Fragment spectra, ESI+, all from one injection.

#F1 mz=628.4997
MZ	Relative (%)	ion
89.0595	100	C4H9O2+
133.0859	64
415.2567	29
177.1123	12
87.0440	7	C4H7O2+
371.2271	5	C16H35O9+
221.1389	5	C10H21O5+
370.3703	4
168.1869	4
175.0979	4
80.9473	4
156.0834	4
337.7992	3
Annotation: Tentatively CCCCCCCCCCCCCCOCCOCCOCCOCCOCCOCCOCCOCCOCCO or a related isomer (C32H66O10, [M+NH4]+). Likely class: Organooxygen compounds. Estimated probability 0.65. tR 9.3 min.
Ranked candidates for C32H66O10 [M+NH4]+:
- CCCCCCCCCCCCCCOCCOCCOCCOCCOCCOCCOCCOCCOCCO: 0.65
- not listed: 0.35

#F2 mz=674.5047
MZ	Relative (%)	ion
89.0595	100	C4H9O2+
133.0859	60
459.2820	15
283.1747	13	C12H27O7+
195.1222	12	C8H19O5+
371.2292	12
239.1496	11	C10H23O6+
177.1115	9
87.0442	7	C4H7O2+
327.2032	7
415.2574	6
422.9315	6
90.9342	5
251.2122	5
Annotation: Tentative composition C33H72NO12+. Estimated probability 0.62. tR 9.3 min.
Ranked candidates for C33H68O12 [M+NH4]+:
- CCCCCCCCCCCOCCOCCOCCOCCOCCOCCOCCOCCOCCOCCOCCO: 0.22
- not listed: 0.78

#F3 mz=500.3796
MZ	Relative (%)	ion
89.0595	100	C4H9O2+
133.0859	48
71.0854	30	C5H11+
177.1123	11
371.2292	6
117.0909	5	C6H13O2+
201.1852	5	C12H25O2+
483.3532	5	C24H51O9+
87.0440	5	C4H7O2+
73.0647	3
245.2091	3
69.0696	3
239.1470	3
221.1397	3
Annotation: [M+NH4]+ of C24H50O9; best candidate, uncertain: CCCCCCCCOCCOCCOCCOCCOCCOCCOCCOCCO. Likely class: Organooxygen compounds. Estimated probability 0.65. tR 9.4 min.
Ranked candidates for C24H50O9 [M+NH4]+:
- CCCCCCCCOCCOCCOCCOCCOCCOCCOCCOCCO: 0.65
- not listed: 0.35

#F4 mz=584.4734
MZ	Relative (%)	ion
89.0595	100	C4H9O2+
133.0859	62
371.2289	45
197.1901	15	C13H25O+
177.1121	11
174.0767	7	C7H12NO4+
327.2010	6	C14H31O8+
221.1390	5	C10H21O5+
283.1778	5
179.1796	4	C13H23+
87.0440	4	C4H7O2+
95.0853	4
88.1259	3
233.1829	3
Annotation: Tentatively CCCCCCCCCCCCCCOCCOCCOCCOCCOCCOCCOCCOCCO or a related isomer (C30H62O9, [M+NH4]+). Estimated probability 0.58. tR 9.4 min.
Ranked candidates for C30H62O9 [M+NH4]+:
- CCCCCCCCCCCCCCOCCOCCOCCOCCOCCOCCOCCOCCO: 0.58
- not listed: 0.42

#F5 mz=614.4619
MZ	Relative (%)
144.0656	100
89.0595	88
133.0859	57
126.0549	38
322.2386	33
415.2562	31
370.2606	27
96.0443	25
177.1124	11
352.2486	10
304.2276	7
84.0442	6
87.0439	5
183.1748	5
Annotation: Low-mass fragments fit 144.0656 C6H10NO3+, 126.0549 C6H8NO2+, 96.0443 C5H6NO+, 89.0595 C4H9O2+, 87.0439 C4H7O2+, 84.0442 C4H6NO+. Possible markers: 89.0595 (polyethylene glycol unit). Tentative formulas, best first: C34H64NO8+, score 0.44. tR 9.5 min.

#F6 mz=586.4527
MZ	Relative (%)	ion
89.0597	100	C4H9O2+
133.0860	62
371.2296	43
177.1127	13
239.1502	11	C13H21NO3+•
195.1228	10	C8H19O5+
327.2025	9
283.1773	8
144.0658	8
151.0974	4
526.4260	4
97.1010	3
83.0856	3
126.0554	3
Annotation: Likely formula C29H60O10 ([M+NH4]+, ion C29H64NO10+). Estimated probability 0.83. tR 9.5 min.

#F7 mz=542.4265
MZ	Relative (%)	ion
89.0595	100	C4H9O2+
133.0858	62
327.2022	57	C14H31O8+
239.1495	16	C10H23O6+
195.1226	14	C8H19O5+
177.1125	12
283.1762	10	C15H25NO4+•
97.1015	6	C7H13+
151.0962	5	C6H15O4+
111.1164	4	C8H15+
83.0851	4
284.8078	3
221.1381	3
467.4743	3
Annotation: Likely formula C27H56O9 ([M+NH4]+, ion C27H60NO9+). Estimated probability 0.83. tR 9.5 min.
Ranked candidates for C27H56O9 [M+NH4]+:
- CCCCCCCCCCCOCCOCCOCCOCCOCCOCCOCCOCCO: 0.14
- not listed: 0.86

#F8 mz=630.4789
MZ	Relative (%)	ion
89.0596	100	C4H9O2+
133.0860	58
415.2575	23
195.1230	17	C8H19O5+
239.1503	13	C13H21NO3+•
327.2032	11	C17H29NO5+•
283.1771	10	C15H25NO4+•
177.1123	9
151.0965	9	C6H15O4+
371.2307	6
97.1008	5	C7H13+
431.9952	4
87.0437	4	C4H7O2+
221.1392	4
Annotation: Likely formula C31H64O11 ([M+NH4]+, ion C31H68NO11+). Estimated probability 0.82. tR 9.5 min.
Ranked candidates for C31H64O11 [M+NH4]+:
- CCCCCCCCCCCOCCOCCOCCOCCOCCOCCOCCOCCOCCOCCO: 0.35
- CCCCCC(CCCCC)OCCOCCOCCOCCOCCOCCOCCOCCOCCOCCO: 0.07
- not listed: 0.58

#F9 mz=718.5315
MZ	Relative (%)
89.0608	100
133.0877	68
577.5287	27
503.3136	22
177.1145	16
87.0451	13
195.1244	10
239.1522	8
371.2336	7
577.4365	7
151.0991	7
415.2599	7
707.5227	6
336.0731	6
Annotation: Tentative composition C35H76NO13+. tR 9.5 min.

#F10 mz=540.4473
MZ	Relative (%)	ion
89.0595	100
133.0859	63
327.2024	57	C14H31O8+
197.1903	30	C13H25O+
177.1124	11
179.1804	7
283.1761	5
109.1014	5	C8H13+
327.2412	4
239.1495	4
97.1008	3
95.0852	3
221.1417	3
98.0461	3
Annotation: Tentatively CCCCCCCCCCCCCCOCCOCCOCCOCCOCCOCCOCCO or a related isomer (C28H58O8, [M+NH4]+). Likely class: Organooxygen compounds. Estimated probability 0.58. tR 9.5 min.
Ranked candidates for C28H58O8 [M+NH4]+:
- CCCCCCCCCCCCCCOCCOCCOCCOCCOCCOCCOCCO: 0.58
- not listed: 0.42

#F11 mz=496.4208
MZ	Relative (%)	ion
89.0596	100
283.1761	68
197.1903	64	C13H25O+
133.0859	60
177.1122	14
195.1228	7	C8H19O5+
239.1500	5
71.0851	5	C5H11+
95.0853	5	C7H11+
123.1173	4	C9H15+
339.1601	4
109.1017	4
97.1009	4
179.1796	4
Annotation: Likely formula C26H54O7 ([M+NH4]+, ion C26H58NO7+). Likely class: Organooxygen compounds. Estimated probability 0.90. tR 9.6 min.
Ranked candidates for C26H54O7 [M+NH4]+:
- 3,6,9,12,15,18-Hexaoxadotriacontan-1-ol, CCCCCCCCCCCCCCOCCOCCOCCOCCOCCOCCO: 0.30
- CCCCCCCCCCCCC(C)OCCOCCOCCOCCOCCOCCO (in silico): 0.07
- not listed: 0.63

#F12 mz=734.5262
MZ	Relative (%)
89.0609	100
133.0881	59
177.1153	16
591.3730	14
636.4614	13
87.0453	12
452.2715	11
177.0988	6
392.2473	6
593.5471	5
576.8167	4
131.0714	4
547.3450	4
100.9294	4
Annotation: Tentative composition C35H76NO14+. This scan alone may not settle the call. tR 9.7 min.

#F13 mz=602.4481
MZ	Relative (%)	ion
89.0595	100	C4H9O2+
133.0860	52
460.2867	16
134.0893	16
90.0630	14
177.1120	11
87.0440	10	C4H7O2+
459.2830	8
178.1156	5
393.4045	5
252.7964	5
Annotation: Likely formula C29H60O11 ([M+NH4]+, ion C29H64NO11+). Likely class: Organooxygen compounds. This scan alone may not settle the call. Estimated probability 0.92. tR 9.7 min.
Ranked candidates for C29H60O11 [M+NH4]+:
- CCCCCCCCCOCCOCCOCCOCCOCCOCCOCCOCCOCCOCCO: 0.17
- CCCCCCCC(C)OCCOCCOCCOCCOCCOCCOCCOCCOCCOCCO (in silico): 0.03
- not listed: 0.80

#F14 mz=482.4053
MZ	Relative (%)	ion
89.0593	100
283.1751	52	C12H27O7+
133.0854	52
177.1120	11
195.1221	6	C8H19O5+
183.1742	4
239.1485	3
151.0954	2
Annotation: Likely formula C25H52O7 ([M+NH4]+, ion C25H56NO7+). Estimated probability 0.88. tR 9.7 min.
Ranked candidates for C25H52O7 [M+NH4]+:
- CCCCCCCCCCCCCOCCOCCOCCOCCOCCOCCO: 0.27
- CCCCCCCCCCCC(C)OCCOCCOCCOCCOCCOCCO (in silico): 0.08
- not listed: 0.65

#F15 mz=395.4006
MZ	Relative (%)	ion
84.0803	100	C5H10N+
123.1163	54	C9H15+
395.3998	27	precursor
322.3105	9	C21H40NO+
256.2628	8	C16H34NO+
81.0695	7	C6H9+
378.3733	5	C25H48NO+
95.0851	2
Annotation: [M+H]+ of C25H50N2O; probably N-(2,2,6,6-tetramethylpiperidin-4-yl)hexadecanamide, CCCCCCCCCCCCCCCC(=O)NC1CC(C)(C)NC(C)(C)C1 or a near isomer. Estimated probability 0.70. tR 9.7 min.
Ranked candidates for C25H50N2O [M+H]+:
- N-(2,2,6,6-tetramethylpiperidin-4-yl)hexadecanamide, CCCCCCCCCCCCCCCC(=O)NC1CC(C)(C)NC(C)(C)C1: 0.70
- not listed: 0.30

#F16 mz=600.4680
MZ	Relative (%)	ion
89.0595	100	C4H9O2+
133.0858	63
415.2558	27
177.1123	13
371.2296	8
87.0438	7	C4H7O2+
144.0657	6
327.2030	4
283.1762	4
239.1502	4
221.1396	3
195.1215	3
151.0963	2
131.0700	2
Annotation: [M+NH4]+ of C30H62O10; probably Polidocanol, CCCCCCCCCCCCOCCOCCOCCOCCOCCOCCOCCOCCOCCO or a near isomer. Likely class: Organooxygen compounds. Estimated probability 0.85. tR 9.8 min.
Ranked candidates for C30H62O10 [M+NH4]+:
- Polidocanol, CCCCCCCCCCCCOCCOCCOCCOCCOCCOCCOCCOCCOCCO: 0.85
- not listed: 0.15

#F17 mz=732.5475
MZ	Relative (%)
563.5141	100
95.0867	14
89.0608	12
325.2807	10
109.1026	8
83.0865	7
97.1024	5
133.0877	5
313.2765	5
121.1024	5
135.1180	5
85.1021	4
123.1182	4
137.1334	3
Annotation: Tentative composition C36H78NO13+. This scan alone may not settle the call. tR 9.8 min.

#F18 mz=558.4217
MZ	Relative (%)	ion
89.0596	100	C4H9O2+
133.0860	43
177.1125	12
85.1011	11	C6H13+
87.0439	6	C4H7O2+
117.0912	5	C6H13O2+
415.2571	5
541.3973	5
73.0648	4	C4H9O+
215.2016	4
171.1747	3
221.1396	3
259.2275	3
371.2300	2
Annotation: [M+NH4]+ of C27H56O10; best candidate, uncertain: CCCCCCCCCOCCOCCOCCOCCOCCOCCOCCOCCOCCO. Likely class: Organooxygen compounds. Estimated probability 0.70. tR 9.8 min.
Ranked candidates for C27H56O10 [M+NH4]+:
- CCCCCCCCCOCCOCCOCCOCCOCCOCCOCCOCCOCCO: 0.70
- not listed: 0.30

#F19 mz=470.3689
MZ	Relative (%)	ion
89.0595	100	C4H9O2+
133.0859	48
71.0854	21	C5H11+
177.1122	10
85.1011	10	C6H13+
327.2025	8
453.3438	7
87.0438	4	C4H7O2+
239.1513	3
347.7025	3
73.0651	3
117.0905	3
Annotation: [M+NH4]+ of C23H48O8; best candidate, uncertain: CCCCCCCCCOCCOCCOCCOCCOCCOCCOCCO. Likely class: Organooxygen compounds. Estimated probability 0.61. tR 9.8 min.
Ranked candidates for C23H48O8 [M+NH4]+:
- CCCCCCCCCOCCOCCOCCOCCOCCOCCOCCO: 0.61
- not listed: 0.39

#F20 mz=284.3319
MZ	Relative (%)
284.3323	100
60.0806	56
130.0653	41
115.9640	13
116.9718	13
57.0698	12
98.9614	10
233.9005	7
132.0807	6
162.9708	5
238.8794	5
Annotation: [M]+ of C19H42N; probably cetrimonium, CCCCCCCCCCCCCCCC[N+](C)(C)C or a near isomer. tR 9.8 min.

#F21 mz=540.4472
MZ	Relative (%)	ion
89.0595	100
133.0859	66
327.2025	47
197.1903	14	C13H25O+
177.1124	10
239.1496	4	C10H23O6+
221.1387	4
283.1763	3
87.0443	3
95.0856	2
195.1228	2
Annotation: Tentatively CCCCCCCCCCCCCCOCCOCCOCCOCCOCCOCCOCCO or a related isomer (C28H58O8, [M+NH4]+). Estimated probability 0.60. tR 9.9 min.
Ranked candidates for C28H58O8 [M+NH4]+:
- CCCCCCCCCCCCCCOCCOCCOCCOCCOCCOCCOCCO: 0.60
- not listed: 0.40

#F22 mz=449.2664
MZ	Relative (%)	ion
155.0105	100	C3H8O5P+
136.9999	75	C3H6O4P+
313.2752	40
98.9841	37	H4O4P+
81.0698	19	C6H9+
449.2685	18	precursor
211.0375	18
95.0854	18	C7H11+
193.0263	13	C6H10O5P+
89.0596	11	C4H9O2+
71.0854	10	C5H11+
109.1014	8	C8H13+
85.1012	6	C6H13+
69.0699	5	C5H9+
Annotation: Tentative composition C22H42O7P+. This ion alone may not settle the call. Estimated probability 0.57. tR 9.9 min.

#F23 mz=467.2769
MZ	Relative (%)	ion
313.2736	100	C19H37O3+
155.0103	57	C3H8O5P+
95.0854	14	C7H11+
98.9841	13	H4O4P+
81.0698	8	C6H9+
71.0855	8	C5H11+
136.9998	7	C3H6O4P+
83.0855	6	C6H11+
109.1012	6	C8H13+
69.0699	5	C5H9+
85.1012	5	C6H13+
67.0542	5	C5H7+
449.2658	3
123.1167	3
Annotation: Tentative composition C22H44O8P+. Estimated probability 0.68. tR 9.9 min.

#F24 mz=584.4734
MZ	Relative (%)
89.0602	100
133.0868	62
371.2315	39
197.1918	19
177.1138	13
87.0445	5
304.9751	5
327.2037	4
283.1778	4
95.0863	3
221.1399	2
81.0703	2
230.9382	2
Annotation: The ion is C30H66NO9+. This scan alone may not settle the call. tR 10.0 min.

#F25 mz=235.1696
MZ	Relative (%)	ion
57.0699	100	C4H9+
235.1695	40	precursor
179.1068	33	C11H15O2+
123.0440	5	C7H7O2+
110.0712	3
Annotation: [M+H]+ of C15H22O2; best candidate, uncertain: 3,5-Ditert-butyl-4-hydroxybenzaldehyde, CC(C)(C)c1cc(C=O)cc(C(C)(C)C)c1O. Estimated probability 0.56. tR 10.0 min.
Ranked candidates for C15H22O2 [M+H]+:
- 3,5-Ditert-butyl-4-hydroxybenzaldehyde, CC(C)(C)c1cc(C=O)cc(C(C)(C)C)c1O: 0.56
- 3,5-Di-tert-butylsalicylaldehyde, CC(C)(C)c1cc(C=O)c(O)c(C(C)(C)C)c1: 0.06
- not listed: 0.38

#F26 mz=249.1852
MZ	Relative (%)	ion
57.0698	100	C4H9+ (piece *C(C)(C)C)
193.1223	73	C12H17O2+ (piece *c1cc(C(C)=O)cc(C(C)(C)C)c1O)
249.1850	34	precursor
137.0596	28	C8H9O2+
Annotation: [M+H]+ of C16H24O2, probably 3',5'-Bis(tert-butyl)-4'-hydroxyacetophenone, CC(=O)c1cc(C(C)(C)C)c(O)c(C(C)(C)C)c1. Estimated probability 0.76. tR 10.0 min.
Ranked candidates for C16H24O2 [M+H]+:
- 3',5'-Bis(tert-butyl)-4'-hydroxyacetophenone, CC(=O)c1cc(C(C)(C)C)c(O)c(C(C)(C)C)c1: 0.76
- 1-(3,5-ditert-butyl-2-hydroxyphenyl)ethanone, CC(=O)c1cc(C(C)(C)C)cc(C(C)(C)C)c1O: 0.03
- 7-tert-butyl-2,2,8-trimethyl-3,4-dihydrochromen-6-ol, Cc1c2c(cc(O)c1C(C)(C)C)CCC(C)(C)O2: 0.03
- not listed: 0.18

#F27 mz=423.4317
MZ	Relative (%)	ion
84.0803	100	C5H10N+
123.1163	53	C9H15+
423.4309	29	precursor
350.3414	9	C23H44NO+
284.2946	8	C18H38NO+
81.0694	6	C6H9+
406.4055	3
140.1429	3
Annotation: [M+H]+ of C27H54N2O; probably N-(2,2,6,6-tetramethylpiperidin-4-yl)octadecanamide, CCCCCCCCCCCCCCCCCC(=O)NC1CC(C)(C)NC(C)(C)C1 or a near isomer. Likely class: Fatty Acyls. Estimated probability 0.72. tR 10.0 min.
Ranked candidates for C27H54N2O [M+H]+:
- N-(2,2,6,6-tetramethylpiperidin-4-yl)octadecanamide, CCCCCCCCCCCCCCCCCC(=O)NC1CC(C)(C)NC(C)(C)C1: 0.72
- not listed: 0.28

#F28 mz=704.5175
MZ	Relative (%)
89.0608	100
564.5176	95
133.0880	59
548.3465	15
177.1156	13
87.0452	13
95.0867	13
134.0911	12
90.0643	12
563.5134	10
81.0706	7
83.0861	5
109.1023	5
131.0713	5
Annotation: The ion is C34H74NO13+. This scan alone may not settle the call. tR 10.0 min.

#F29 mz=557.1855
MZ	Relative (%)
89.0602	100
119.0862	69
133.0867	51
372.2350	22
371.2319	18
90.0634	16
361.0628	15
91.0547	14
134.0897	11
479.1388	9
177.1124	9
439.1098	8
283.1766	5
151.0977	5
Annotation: Low-mass fragments fit 151.0977 C7H11N4+, 91.0547 C7H7+, 89.0602 C4H9O2+. Possible markers: 89.0602 (polyethylene glycol unit). tR 10.1 min.

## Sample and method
Instrument: Orbitrap ID-X
Run details: run type: blank; method: Orbitrap ID-X LC-MS/MS
Data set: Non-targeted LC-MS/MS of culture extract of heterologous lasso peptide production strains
